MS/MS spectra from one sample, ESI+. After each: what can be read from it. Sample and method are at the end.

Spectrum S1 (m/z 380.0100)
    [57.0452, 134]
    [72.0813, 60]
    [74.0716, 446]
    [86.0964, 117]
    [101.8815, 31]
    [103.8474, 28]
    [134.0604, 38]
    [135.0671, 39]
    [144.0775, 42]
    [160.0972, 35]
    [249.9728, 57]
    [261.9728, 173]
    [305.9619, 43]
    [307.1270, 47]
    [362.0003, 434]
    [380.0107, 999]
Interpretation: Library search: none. Formula: undetermined. Precursor loses H2O to 362.0003. Fragments with one fitting formula: 160.0972 C7H14NO3+, 86.0964 C5H12N+, 74.0716 C2H8N3+, 72.0813 C4H10N+, 57.0452 C2H5N2+. Commonly read as 86.0964 (leucine or isoleucine immonium), though other structures fit. It comes off at 1.5 min.

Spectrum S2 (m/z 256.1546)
    [60.0814, 36]
    [67.0546, 22]
    [84.9598, 152]
    [85.0286, 999] (C4H5O2+)
    [86.0964, 27]
    [89.0602, 160] (C4H9O2+)
    [95.0492, 100] (C6H7O+)
    [133.0865, 35]
    [144.1017, 22]
    [156.1783, 23]
    [158.9283, 91]
    [176.9387, 44]
    [185.1973, 24]
    [189.9223, 28]
    [197.0810, 140] (C10H13O4+ loss of C3H9N)
    [204.9346, 56]
    [214.9186, 31]
    [232.9285, 238]
    [239.1506, 27]
    [250.9393, 134]
    [256.1548, 305] (precursor)
Interpretation: Ion formula probably C13H22NO4+. It comes off at 1.4 min.

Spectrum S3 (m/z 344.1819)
    [54.8947, 43]
    [60.0813, 81] (C3H10N+)
    [70.0654, 999] (C4H8N+)
    [84.0445, 62] (C4H6NO+)
    [85.0285, 295] (C4H5O2+)
    [86.0965, 967] (C5H12N+)
    [87.0440, 54] (C4H7O2+)
    [89.0599, 428] (C4H9O2+)
    [112.1080, 52]
    [116.0707, 994] (C5H10NO2+)
    [129.1018, 66] (C6H13N2O+)
    [133.0859, 284] (C6H13O3+)
    [141.1016, 68] (C7H13N2O+)
    [155.0814, 56] (C7H11N2O2+)
    [177.1120, 67] (C8H17O4+)
    [183.1141, 107]
    [185.0921, 425] (C8H13N2O3+)
    [189.1481, 55] (C10H21O3+)
    [197.1282, 60] (C10H17N2O2+)
    [200.1393, 364] (C9H18N3O2+)
    [201.1229, 377] (C9H17N2O3+)
    [213.0872, 128] (C9H13N2O4+)
    [228.1323, 73]
    [229.1546, 288] (C11H21N2O3+)
    [246.1313, 416]
    [276.1250, 69]
    [309.1422, 63]
    [327.2005, 102]
Interpretation: Ion C15H26N3O6+, likely [M+H]+ of C15H25N3O6; structure open. Class: Carboxylic acids and derivatives. It comes off at 1.5 min.
Chance of each structure for C15H25N3O6 [M+H]+: 0.08 Asp-Leu-Pro, CC(C)CC(NC(=O)C(N)CC(=O)O)C(=O)N1CCCC1C(=O)O; 0.04 Asp-Ile-Pro, CCC(C)C(NC(=O)C(N)CC(=O)O)C(=O)N1CCCC1C(=O)O; 0.88 not listed

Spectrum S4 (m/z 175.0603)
    [55.0550, 185] (C4H7+)
    [57.0343, 150] (C3H5O+)
    [61.0292, 178] (C2H5O2+)
    [69.0338, 841] (C4H5O+)
    [71.0497, 118] (C4H7O+)
    [73.0288, 42] (C3H5O2+)
    [74.9314, 63]
    [81.0340, 140] (C5H5O+ loss of C2H6O4)
    [83.0493, 642] (C5H7O+ loss of C2H4O4)
    [85.0285, 333] (C4H5O2+ loss of C3H6O3)
    [87.0441, 426] (C4H7O2+ loss of C3H4O3)
    [92.9000, 293]
    [92.9501, 53]
    [99.0445, 182] (C5H7O2+ loss of C2H4O3)
    [103.0394, 129] (C4H7O3+ loss of C3H4O2)
    [111.0441, 327] (C6H7O2+ loss of CH2O2 + H2O)
    [114.0559, 64]
    [115.0396, 40]
    [118.0653, 35]
    [126.9560, 43]
    [129.0547, 274] (C6H9O3+ loss of CH2O2)
    [133.9270, 302]
    [147.0652, 463] (C6H11O4+ loss of CO)
    [148.9781, 45]
    [151.9375, 999]
    [159.0687, 37]
    [169.9490, 75]
    [175.0610, 55] (precursor)
Interpretation: Ion C7H11O5+, likely [M+H]+ of C7H10O5; structure open. It comes off at 1.4 min.
Chance of each structure: 0.41 O=COC1COC2C(O)COC12 as [M+H]+; 0.06 [2-(3,4-dihydroxyoxolan-2-yl)-2-hydroxyethyl] formate, O=COCC(O)C1OCC(O)C1O as [M+H-H2O]+; 0.06 3,5,10,11-tetraoxatricyclo[6.2.1.02,6]undecan-7-ol, OC1C2COC(O2)C2OCOC12 as [M+H]+; 0.47 not listed

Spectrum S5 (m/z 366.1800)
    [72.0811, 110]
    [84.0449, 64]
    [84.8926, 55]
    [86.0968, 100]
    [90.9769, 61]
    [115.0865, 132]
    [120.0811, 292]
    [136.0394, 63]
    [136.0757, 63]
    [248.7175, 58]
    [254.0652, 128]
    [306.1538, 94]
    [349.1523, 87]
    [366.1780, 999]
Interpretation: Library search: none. Formula: undetermined. Fragments with one fitting formula: 120.0811 C8H10N+, 115.0865 C5H11N2O+, 86.0968 C5H12N+, 84.0449 C4H6NO+, 72.0811 C4H10N+. Commonly read as 120.0811 (phenylalanine immonium), 86.0968 (leucine or isoleucine immonium), 84.0449 (glutamate or glutamine fragment), though other structures fit. It comes off at 1.3 min.

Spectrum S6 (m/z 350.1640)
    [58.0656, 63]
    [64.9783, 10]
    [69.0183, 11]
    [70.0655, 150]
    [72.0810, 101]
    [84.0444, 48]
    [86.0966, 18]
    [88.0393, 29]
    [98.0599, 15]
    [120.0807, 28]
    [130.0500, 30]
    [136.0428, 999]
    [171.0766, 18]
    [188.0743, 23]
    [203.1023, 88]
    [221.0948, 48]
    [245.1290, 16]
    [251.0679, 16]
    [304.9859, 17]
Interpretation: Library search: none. Formula: undetermined. Fragments with one fitting formula: 72.0810 C4H10N+, 70.0655 C4H8N+, 58.0656 C3H8N+. Commonly read as 70.0655 (proline immonium), though other structures fit. It comes off at 1.4 min.

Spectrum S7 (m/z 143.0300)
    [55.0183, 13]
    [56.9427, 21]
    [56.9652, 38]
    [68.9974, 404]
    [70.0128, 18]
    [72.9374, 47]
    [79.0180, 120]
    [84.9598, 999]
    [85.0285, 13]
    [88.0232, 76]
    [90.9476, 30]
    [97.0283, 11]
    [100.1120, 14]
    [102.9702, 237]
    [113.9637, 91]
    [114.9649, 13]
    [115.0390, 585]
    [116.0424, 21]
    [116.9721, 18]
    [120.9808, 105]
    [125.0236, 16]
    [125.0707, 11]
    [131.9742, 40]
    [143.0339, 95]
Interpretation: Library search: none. Formula: undetermined. It comes off at 1.4 min.

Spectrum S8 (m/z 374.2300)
    [70.0657, 12]
    [72.0810, 65] (C4H10N+)
    [86.0965, 999] (C5H12N+)
    [130.0497, 21]
    [148.0601, 101] (C5H10NO4+)
    [159.1132, 18]
    [173.1281, 52] (C8H17N2O2+)
    [175.1084, 16]
    [199.1807, 381] (C11H23N2O+)
    [201.1233, 16]
    [203.1382, 19]
    [205.0158, 16]
    [227.1757, 194] (C12H23N2O2+)
    [228.1794, 18]
    [261.1453, 68] (C11H21N2O5+)
Interpretation: [M+H]+ of C17H31N3O6; a weak lead is Ile-Ile-Glu, CCC(C)C(N)C(=O)NC(C(=O)NC(CCC(=O)O)C(=O)O)C(C)CC or something close to it. It comes off at 1.4 min.
Chance of each structure for C17H31N3O6 [M+H]+: 0.16 Ile-Ile-Glu, CCC(C)C(N)C(=O)NC(C(=O)NC(CCC(=O)O)C(=O)O)C(C)CC; 0.10 Leu-Leu-Glu, CC(C)CC(N)C(=O)NC(CC(C)C)C(=O)NC(CCC(=O)O)C(=O)O; 0.07 Ile-Leu-Glu, CCC(C)C(N)C(=O)NC(CC(C)C)C(=O)NC(CCC(=O)O)C(=O)O; 0.05 Leu-Ile-Glu, CCC(C)C(NC(=O)C(N)CC(C)C)C(=O)NC(CCC(=O)O)C(=O)O; 0.62 not listed

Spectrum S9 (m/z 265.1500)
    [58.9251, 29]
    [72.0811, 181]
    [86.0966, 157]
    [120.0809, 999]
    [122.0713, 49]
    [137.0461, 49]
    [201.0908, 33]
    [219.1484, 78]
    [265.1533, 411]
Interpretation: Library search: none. Tentative formulas, best first: C9H21N4O5+ (78% of fragment height). The first would be C9H20N4O5 as [M+H]+. Assuming C9H21N4O5+: assigned ions: 137.0461 C5H5N4O+, 122.0713 C6H8N3+, 120.0809 C8H10N+, 86.0966 C5H12N+, 72.0811 C4H10N+. It comes off at 1.5 min.

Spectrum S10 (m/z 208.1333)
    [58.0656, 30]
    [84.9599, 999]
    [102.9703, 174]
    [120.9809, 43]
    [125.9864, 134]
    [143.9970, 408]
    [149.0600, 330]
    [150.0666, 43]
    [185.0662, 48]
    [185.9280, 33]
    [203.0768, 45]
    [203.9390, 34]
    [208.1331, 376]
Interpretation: Ion formula probably C12H18NO2+. Some main peaks are unassigned, so the spectrum may be mixed. It comes off at 1.3 min.

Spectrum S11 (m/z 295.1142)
    [72.0811, 13]
    [84.0445, 19]
    [86.0966, 39]
    [91.0549, 10]
    [120.0808, 186] (C8H10N+)
    [129.1014, 13]
    [149.0599, 12]
    [150.0775, 999] (C6H8N5+)
    [151.0814, 13]
    [166.0865, 101]
    [182.0118, 39]
    [232.0997, 11]
    [283.8337, 11]
    [295.1139, 43] (precursor)
Interpretation: Ion formula probably C11H15N6O4+. It comes off at 1.5 min.
Chance of each structure for C11H14N6O4 [M+H]+: 0.17 CNc1ncnc2c1ncn2C1OC(C(=O)O)C(N)C1O; 0.04 CC(O)C(NC(=O)N(C)c1ncnc2nc[nH]c12)C(=O)O; 0.79 not listed

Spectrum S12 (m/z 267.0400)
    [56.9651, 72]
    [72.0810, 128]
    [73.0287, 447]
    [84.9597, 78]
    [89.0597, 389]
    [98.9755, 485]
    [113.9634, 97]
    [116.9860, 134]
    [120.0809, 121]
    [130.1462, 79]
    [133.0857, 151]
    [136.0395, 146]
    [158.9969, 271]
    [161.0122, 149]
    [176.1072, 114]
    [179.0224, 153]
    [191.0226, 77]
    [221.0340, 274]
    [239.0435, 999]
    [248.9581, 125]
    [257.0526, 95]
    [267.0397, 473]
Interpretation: Likely metal adduct ion. It comes off at 1.4 min.

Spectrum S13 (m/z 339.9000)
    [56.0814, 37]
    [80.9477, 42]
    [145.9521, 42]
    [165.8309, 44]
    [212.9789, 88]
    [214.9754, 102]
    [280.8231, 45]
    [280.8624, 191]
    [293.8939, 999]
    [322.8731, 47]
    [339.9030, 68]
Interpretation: Likely inorganic or metal-containing ion. It comes off at 1.4 min.

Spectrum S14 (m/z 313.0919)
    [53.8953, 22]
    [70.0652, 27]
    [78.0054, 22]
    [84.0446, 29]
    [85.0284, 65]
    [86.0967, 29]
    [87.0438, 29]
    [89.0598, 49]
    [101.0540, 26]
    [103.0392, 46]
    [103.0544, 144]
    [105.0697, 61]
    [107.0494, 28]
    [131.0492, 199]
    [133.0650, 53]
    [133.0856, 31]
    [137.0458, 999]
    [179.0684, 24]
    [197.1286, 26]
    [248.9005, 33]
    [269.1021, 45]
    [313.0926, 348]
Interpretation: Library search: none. Formula: undetermined. Fragments with one fitting formula: 105.0697 C8H9+, 103.0544 C8H7+, 85.0284 C4H5O2+. It comes off at 1.5 min.

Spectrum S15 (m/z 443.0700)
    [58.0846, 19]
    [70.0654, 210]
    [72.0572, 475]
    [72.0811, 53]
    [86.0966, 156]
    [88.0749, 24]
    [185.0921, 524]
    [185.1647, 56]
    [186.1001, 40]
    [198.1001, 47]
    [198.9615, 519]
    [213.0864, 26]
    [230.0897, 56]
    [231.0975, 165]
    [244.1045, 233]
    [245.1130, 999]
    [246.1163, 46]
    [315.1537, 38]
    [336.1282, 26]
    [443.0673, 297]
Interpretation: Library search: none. Formula: undetermined. Fragments with one fitting formula: 86.0966 C5H12N+, 72.0811 C4H10N+, 70.0654 C4H8N+. Commonly read as 86.0966 (leucine or isoleucine immonium), 70.0654 (proline immonium), though other structures fit. It comes off at 1.5 min.

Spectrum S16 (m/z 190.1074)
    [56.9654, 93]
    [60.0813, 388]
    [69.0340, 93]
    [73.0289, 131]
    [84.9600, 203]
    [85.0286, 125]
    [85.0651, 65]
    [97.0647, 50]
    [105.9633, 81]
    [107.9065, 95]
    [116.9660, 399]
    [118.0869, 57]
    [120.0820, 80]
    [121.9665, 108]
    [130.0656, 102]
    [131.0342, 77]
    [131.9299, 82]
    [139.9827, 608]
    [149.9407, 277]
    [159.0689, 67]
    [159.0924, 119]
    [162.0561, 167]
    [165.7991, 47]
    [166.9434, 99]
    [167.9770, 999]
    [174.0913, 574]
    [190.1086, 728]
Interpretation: Ion formula probably C8H16NO4+. Some main peaks are unassigned, so the spectrum may be mixed. It comes off at 1.4 min.

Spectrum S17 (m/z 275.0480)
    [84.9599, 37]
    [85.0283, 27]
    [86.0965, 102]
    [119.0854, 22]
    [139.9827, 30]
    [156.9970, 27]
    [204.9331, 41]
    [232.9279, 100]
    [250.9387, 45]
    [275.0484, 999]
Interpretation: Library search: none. Formula: undetermined. Fragments with one fitting formula: 85.0283 C4H5O2+. It comes off at 1.3 min.

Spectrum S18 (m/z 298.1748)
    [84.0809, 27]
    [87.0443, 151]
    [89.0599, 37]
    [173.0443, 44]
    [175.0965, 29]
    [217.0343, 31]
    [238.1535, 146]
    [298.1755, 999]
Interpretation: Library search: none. Formula: undetermined. Precursor loses C2H4O2 to 238.1535. Fragments with one fitting formula: 89.0599 C4H9O2+, 87.0443 C4H7O2+, 84.0809 C5H10N+. Commonly read as 89.0599 (polyethylene glycol unit), 84.0809 (lysine or pipecolate immonium), though other structures fit. It comes off at 1.4 min.

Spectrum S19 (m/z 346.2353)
    [72.0812, 311] (C4H10N+)
    [80.9479, 37]
    [84.0446, 27]
    [85.0288, 32]
    [86.0966, 999] (C5H12N+)
    [87.0996, 28]
    [102.0548, 31]
    [130.9360, 28]
    [143.1176, 29]
    [183.1136, 35]
    [188.1992, 26]
    [199.1801, 364] (C11H23N2O+)
    [201.1235, 132] (C9H17N2O3+)
    [215.1392, 38]
    [227.1761, 147] (C12H23N2O2+)
    [229.1181, 185] (C10H17N2O4+)
    [233.1520, 28]
    [242.7312, 28]
    [304.1276, 35]
Interpretation: [M+H]+ of C16H31N3O5; a weak lead is Leu-Thr-Ile, CCC(C)C(NC(=O)C(NC(=O)C(N)CC(C)C)C(C)O)C(=O)O or something close to it. Class: Polypeptides. It comes off at 1.4 min.

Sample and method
Source given for the study: environmental samples
MS platform: Q Exactive
Preparation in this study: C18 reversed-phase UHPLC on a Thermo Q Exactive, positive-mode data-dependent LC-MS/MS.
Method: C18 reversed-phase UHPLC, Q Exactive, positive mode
Dataset: EMP 500 Metabolomics
Accession: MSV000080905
